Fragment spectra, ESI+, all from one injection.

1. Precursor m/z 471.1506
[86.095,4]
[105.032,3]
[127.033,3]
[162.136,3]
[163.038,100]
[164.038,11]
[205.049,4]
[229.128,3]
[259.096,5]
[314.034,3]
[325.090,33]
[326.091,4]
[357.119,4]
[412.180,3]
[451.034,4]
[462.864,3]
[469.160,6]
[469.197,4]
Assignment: C21H27O12+; most likely C21H26O12 as [M+H]+. No structure assigned. Estimated probability 0.76. Retention time: 95 s.
Candidates for C21H26O12 [M+H]+, with the chance of each: CC1OC(OCC2OC(Oc3ccc4ccc(=O)oc4c3)C(O)C(O)C2O)C(O)C(O)C1O: 0.29; CC1OC(OC2C(Oc3ccc4ccc(=O)oc4c3)OC(CO)C(O)C2O)C(O)C(O)C1O: 0.11; something else: 0.60
Peak assignments: 325.090 C15H17O8+; 259.096 C15H15O4+; 163.038 C9H7O3+

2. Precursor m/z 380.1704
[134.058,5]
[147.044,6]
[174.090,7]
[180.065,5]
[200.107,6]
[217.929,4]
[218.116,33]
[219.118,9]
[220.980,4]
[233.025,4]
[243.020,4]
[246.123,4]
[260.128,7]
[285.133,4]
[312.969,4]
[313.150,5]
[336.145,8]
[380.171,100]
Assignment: Ion formula probably C19H26NO7+. Estimated probability 0.54. Retention time: 95 s.
Candidates for C19H25NO7 [M+H]+, with the chance of each: Bruceolline M, CC(C)(O)C(=O)Cc1cn(C2OC(CO)C(O)C(O)C2O)c2ccccc12: 0.16; CNC(COC(C)=O)C(=O)CC(Cc1ccc(OC(C)=O)cc1)C(=O)OC: 0.06; something else: 0.78
Peak assignments: 380.171 C19H26NO7+ precursor; 336.145 C17H22NO6+; 285.133 C14H21O6+; 260.128 C15H18NO3+; 218.116 C13H16NO2+; 200.107 C13H14NO+; 180.065 C9H10NO3+; 174.090 C11H12NO+; 147.044 C9H7O2+

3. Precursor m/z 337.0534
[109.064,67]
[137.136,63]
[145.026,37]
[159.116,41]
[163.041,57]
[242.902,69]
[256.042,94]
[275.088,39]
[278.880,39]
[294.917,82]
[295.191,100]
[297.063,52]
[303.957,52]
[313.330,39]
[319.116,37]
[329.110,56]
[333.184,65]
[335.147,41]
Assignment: Ion formula C13H14NaO9+; adduct and structure open. This ion alone may not settle the call. Retention time: 96 s.

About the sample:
Organism: Citrus sinensis
MS platform: maXis 4G
Preparation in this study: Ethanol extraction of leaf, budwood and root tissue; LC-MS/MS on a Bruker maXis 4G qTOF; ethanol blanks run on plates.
This injection: extract: ethanol; material: Roots; strain: Hamlin scion
Dataset: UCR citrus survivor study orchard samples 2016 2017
